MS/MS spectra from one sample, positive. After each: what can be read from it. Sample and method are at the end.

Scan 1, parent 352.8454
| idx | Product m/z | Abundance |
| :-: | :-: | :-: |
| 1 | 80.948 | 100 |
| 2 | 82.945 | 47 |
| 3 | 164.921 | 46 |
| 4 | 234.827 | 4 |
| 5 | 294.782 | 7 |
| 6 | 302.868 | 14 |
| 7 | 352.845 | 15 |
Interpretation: Reads as inorganic or metal-containing ion. Elutes at 0.7 min.

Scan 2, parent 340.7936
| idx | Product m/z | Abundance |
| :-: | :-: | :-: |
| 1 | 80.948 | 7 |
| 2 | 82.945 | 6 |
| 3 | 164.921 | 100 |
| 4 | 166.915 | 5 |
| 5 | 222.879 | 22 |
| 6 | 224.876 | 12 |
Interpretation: Reads as inorganic or metal-containing ion. Elutes at 0.7 min.

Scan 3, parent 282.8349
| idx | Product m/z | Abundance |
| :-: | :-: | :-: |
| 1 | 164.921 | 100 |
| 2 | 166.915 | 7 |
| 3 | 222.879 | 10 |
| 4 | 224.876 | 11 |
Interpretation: Reads as inorganic or metal-containing ion. Elutes at 0.8 min.

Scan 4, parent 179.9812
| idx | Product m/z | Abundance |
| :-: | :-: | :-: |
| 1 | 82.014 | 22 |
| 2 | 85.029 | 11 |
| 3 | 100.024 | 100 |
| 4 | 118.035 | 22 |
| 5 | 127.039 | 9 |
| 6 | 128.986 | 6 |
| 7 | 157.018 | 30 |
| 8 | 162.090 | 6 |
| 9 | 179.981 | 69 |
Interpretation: Precursor loses SO3 to 100.024. No formula scored well. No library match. Elutes at 0.9 min.

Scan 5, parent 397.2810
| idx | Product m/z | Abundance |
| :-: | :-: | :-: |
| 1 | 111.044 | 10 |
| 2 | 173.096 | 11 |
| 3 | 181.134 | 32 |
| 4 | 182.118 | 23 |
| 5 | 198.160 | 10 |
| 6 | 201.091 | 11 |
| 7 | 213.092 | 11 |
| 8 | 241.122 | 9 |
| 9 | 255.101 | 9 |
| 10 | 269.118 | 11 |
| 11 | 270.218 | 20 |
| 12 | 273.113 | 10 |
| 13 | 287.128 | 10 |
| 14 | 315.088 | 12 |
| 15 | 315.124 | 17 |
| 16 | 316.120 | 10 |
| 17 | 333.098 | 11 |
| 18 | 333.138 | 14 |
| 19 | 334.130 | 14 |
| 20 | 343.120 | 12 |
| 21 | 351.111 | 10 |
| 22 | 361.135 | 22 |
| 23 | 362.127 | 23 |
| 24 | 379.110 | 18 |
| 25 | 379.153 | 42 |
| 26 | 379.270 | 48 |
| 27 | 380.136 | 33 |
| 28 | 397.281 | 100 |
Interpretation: Ion formula probably C20H37N4O4+. Elutes at 3.1 min.

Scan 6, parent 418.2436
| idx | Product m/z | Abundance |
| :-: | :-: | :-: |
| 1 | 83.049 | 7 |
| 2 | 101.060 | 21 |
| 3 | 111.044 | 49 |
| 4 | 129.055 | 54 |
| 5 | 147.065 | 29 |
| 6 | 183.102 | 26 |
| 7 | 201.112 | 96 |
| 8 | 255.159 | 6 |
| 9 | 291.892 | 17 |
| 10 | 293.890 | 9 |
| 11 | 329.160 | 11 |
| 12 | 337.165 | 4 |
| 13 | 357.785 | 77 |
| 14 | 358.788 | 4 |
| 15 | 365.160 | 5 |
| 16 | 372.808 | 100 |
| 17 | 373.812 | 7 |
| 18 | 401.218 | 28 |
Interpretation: Composition C20H36NO8+; not identified further. Elutes at 6.2 min.
Fragment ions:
  401.218 C20H33O8+ loss of NH3
  337.165 C18H25O6+ loss of C2H11NO2
  329.160 C16H25O7+ loss of C4H11NO
  255.159 C14H23O4+
  201.112 C10H17O4+
  183.102 C10H15O3+
  147.065 C6H11O4+
  129.055 C6H9O3+
  111.044 C6H7O2+
  101.060 C5H9O2+
  83.049 C5H7O+

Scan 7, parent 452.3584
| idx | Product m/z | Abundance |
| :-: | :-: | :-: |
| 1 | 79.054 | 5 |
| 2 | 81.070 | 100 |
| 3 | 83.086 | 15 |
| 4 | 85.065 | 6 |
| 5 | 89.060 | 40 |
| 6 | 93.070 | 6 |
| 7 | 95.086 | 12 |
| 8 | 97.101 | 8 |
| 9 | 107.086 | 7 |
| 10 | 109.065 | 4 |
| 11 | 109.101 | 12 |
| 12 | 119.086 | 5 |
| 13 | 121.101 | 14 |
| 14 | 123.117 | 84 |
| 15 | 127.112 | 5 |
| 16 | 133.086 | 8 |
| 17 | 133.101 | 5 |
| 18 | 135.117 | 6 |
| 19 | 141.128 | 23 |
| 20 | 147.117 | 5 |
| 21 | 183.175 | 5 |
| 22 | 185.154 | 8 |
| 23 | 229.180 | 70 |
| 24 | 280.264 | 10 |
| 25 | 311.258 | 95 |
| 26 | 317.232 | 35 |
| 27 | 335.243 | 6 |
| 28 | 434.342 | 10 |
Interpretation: Ion formula probably C23H50NO7+. This ion alone may not settle the call. Elutes at 10.0 min.
Fragment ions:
  335.243 C17H35O6+
  229.180 C13H25O3+
  185.154 C11H21O2+
  183.175 C12H23O+
  147.117 C11H15+
  141.128 C9H17O+
  135.117 C10H15+
  133.101 C10H13+
  133.086 C6H13O3+
  127.112 C8H15O+
  123.117 C9H15+
  121.101 C9H13+
  119.086 C9H11+
  109.101 C8H13+
  109.065 C7H9O+
  107.086 C8H11+
  97.101 C7H13+
  95.086 C7H11+
  93.070 C7H9+
  89.060 C4H9O2+
  85.065 C5H9O+
  83.086 C6H11+
  81.070 C6H9+
  79.054 C6H7+

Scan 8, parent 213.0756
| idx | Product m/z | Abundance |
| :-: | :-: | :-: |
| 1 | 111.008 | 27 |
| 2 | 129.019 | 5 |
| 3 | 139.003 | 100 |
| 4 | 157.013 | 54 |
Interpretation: Ion C10H13O5+, likely [M+H]+ of C10H12O5; structure open. Elutes at 10.9 min.
Ranked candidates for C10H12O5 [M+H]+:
  butyl 2-(2,5-dioxofuran-3-yl)acetate, CCCCOC(=O)CC1=CC(=O)OC1=O: 0.08
  5-butoxycarbonylfuran-2-carboxylic acid, CCCCOC(=O)c1ccc(C(=O)O)o1: 0.04
  CC(C)COC(=O)C=C1C=C(O)C(=O)O1: 0.04
  not listed: 0.84
Fragment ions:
  157.013 C6H5O5+ loss of C4H8
  129.019 C5H5O4+ loss of C5H8O
  111.008 C5H3O3+

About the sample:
Source given for the study: environmental samples
MS platform: Q Exactive
Study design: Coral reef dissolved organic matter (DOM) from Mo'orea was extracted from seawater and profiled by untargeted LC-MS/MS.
Material: seawater DOM (PPL extract)
Setting: coral reef, Mo'orea
Method: Q Exactive LC-MS/MS, PPL extract
Data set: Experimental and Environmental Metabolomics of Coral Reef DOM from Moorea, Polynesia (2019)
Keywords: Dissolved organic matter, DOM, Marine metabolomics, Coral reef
